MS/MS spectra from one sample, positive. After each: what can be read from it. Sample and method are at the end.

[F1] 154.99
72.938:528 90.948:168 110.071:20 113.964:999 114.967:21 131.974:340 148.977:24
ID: Likely inorganic or metal-containing ion. (p = 0.80). Observed at 3.7 min.

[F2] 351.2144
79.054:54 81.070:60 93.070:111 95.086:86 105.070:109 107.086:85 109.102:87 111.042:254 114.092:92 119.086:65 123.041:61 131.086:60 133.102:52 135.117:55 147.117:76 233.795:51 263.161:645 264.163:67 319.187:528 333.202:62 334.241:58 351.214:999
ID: By mass alone: 147.117 C11H15+, 131.086 C10H11+, 119.086 C9H11+, 114.092 C6H12NO+, 109.102 C8H13+, 107.086 C8H11+, 105.070 C8H9+, 95.086 C7H11+, 93.070 C7H9+, 81.070 C6H9+, 79.054 C6H7+. No formula scored well. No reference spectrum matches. Observed at 3.7 min.

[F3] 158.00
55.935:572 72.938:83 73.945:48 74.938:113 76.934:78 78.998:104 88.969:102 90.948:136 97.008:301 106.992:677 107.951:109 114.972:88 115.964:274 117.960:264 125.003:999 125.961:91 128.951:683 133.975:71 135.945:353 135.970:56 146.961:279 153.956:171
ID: Likely inorganic or metal-containing ion. (p = 0.80). Observed at 3.7 min.

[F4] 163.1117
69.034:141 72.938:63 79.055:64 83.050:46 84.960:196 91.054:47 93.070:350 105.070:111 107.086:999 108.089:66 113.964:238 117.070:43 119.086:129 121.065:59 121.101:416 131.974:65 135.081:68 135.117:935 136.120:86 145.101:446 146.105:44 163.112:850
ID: By mass alone: 145.101 C11H13+, 135.081 C9H11O+, 121.065 C8H9O+, 119.086 C9H11+, 107.086 C8H11+, 105.070 C8H9+, 93.070 C7H9+, 79.055 C6H7+, 69.034 C4H5O+. No formula scored well. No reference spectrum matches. Observed at 3.7 min.

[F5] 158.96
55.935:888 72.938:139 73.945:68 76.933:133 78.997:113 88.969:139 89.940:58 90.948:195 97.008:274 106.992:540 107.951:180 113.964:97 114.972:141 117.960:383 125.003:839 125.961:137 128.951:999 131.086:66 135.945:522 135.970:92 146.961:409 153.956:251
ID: Likely inorganic or metal-containing ion. (p = 0.80). Observed at 3.7 min.

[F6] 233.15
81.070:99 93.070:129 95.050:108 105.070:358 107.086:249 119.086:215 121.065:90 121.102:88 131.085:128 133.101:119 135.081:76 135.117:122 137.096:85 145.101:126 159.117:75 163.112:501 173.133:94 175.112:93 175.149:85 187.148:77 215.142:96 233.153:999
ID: By mass alone: 159.117 C12H15+, 107.086 C8H11+, 95.050 C6H7O+, 93.070 C7H9+, 81.070 C6H9+. No formula scored well. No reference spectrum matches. Observed at 3.7 min.

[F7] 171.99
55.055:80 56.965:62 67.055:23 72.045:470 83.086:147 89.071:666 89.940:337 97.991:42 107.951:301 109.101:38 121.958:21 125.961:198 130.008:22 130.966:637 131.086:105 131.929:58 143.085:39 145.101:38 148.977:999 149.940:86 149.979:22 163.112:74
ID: Likely inorganic or metal-containing ion. (p = 0.80). Observed at 3.7 min.

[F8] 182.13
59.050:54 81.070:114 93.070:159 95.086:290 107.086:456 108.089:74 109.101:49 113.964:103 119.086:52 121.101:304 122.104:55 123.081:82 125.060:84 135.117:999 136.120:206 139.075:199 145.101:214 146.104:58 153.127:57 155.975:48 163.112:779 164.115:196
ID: By mass alone: 125.060 C7H9O2+, 123.081 C8H11O+, 107.086 C8H11+, 95.086 C7H11+, 93.070 C7H9+, 81.070 C6H9+, 59.050 C3H7O+. No formula scored well. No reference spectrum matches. Observed at 3.7 min.

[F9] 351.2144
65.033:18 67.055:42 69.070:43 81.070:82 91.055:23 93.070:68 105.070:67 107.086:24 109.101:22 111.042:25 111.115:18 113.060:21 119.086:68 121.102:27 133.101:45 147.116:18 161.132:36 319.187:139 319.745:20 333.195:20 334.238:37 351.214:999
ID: By mass alone: 161.132 C12H17+, 147.116 C11H15+, 119.086 C9H11+, 113.060 C6H9O2+, 109.101 C8H13+, 107.086 C8H11+, 105.070 C8H9+, 93.070 C7H9+, 91.055 C7H7+, 81.070 C6H9+, 69.070 C5H9+, 67.055 C5H7+. Commonly read as 91.055 (benzyl or tropylium), though other structures fit. No formula scored well. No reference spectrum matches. Observed at 3.7 min.

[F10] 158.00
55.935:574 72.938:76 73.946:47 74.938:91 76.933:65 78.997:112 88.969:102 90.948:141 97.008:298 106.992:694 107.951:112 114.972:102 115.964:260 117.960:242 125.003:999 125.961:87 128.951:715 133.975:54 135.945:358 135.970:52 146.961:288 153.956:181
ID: Likely inorganic or metal-containing ion. (p = 0.80). Observed at 3.7 min.

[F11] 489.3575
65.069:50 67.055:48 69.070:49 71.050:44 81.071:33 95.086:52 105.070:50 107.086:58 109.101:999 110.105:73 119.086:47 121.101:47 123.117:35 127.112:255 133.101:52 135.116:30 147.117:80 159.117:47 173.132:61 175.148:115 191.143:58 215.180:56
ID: By mass alone: 173.132 C13H17+, 147.117 C11H15+, 127.112 C8H15O+, 109.101 C8H13+, 107.086 C8H11+, 105.070 C8H9+, 95.086 C7H11+. No formula scored well. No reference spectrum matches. Observed at 3.8 min.

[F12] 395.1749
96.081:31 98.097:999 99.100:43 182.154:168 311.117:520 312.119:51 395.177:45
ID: By mass alone: 98.097 C6H12N+. No formula scored well. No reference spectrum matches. Observed at 3.8 min.

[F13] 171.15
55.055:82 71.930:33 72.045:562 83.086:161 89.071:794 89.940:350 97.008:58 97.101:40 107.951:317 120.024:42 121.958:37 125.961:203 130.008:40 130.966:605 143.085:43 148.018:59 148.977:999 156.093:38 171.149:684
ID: By mass alone: 89.071 C3H9N2O+, 83.086 C6H11+, 72.045 C3H6NO+, 55.055 C4H7+. No formula scored well. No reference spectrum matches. Observed at 3.8 min.

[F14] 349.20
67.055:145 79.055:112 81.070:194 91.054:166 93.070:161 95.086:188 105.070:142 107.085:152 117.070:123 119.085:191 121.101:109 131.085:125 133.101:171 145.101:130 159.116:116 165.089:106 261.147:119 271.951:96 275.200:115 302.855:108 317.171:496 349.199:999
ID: By mass alone: 159.116 C12H15+, 145.101 C11H13+, 131.085 C10H11+, 119.085 C9H11+, 117.070 C9H9+, 107.085 C8H11+, 105.070 C8H9+, 95.086 C7H11+, 93.070 C7H9+, 91.054 C7H7+, 81.070 C6H9+, 79.055 C6H7+, 67.055 C5H7+. Commonly read as 91.054 (benzyl or tropylium), though other structures fit. No formula scored well. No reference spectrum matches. Observed at 3.8 min.

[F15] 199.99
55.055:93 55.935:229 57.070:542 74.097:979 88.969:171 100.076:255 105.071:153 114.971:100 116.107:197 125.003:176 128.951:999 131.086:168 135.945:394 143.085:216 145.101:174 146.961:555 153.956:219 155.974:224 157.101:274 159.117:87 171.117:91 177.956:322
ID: Likely iron adduct ion: FeC4H13O3Cl+. (p = 0.94). Observed at 3.8 min.

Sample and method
Organism or sample type: Euphorbiaceae
MS platform: Q-Exactive Plus
Preparation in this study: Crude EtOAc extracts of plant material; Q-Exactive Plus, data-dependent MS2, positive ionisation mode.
Setting: New Caledonia
Material: plant crude extract
Method: Q-Exactive Plus, ddMS2, positive mode
Extract: ethyl acetate
Project: New Caledonian Euphorbiaceae part1
Tags: euphorbiaceae, new-caledonia
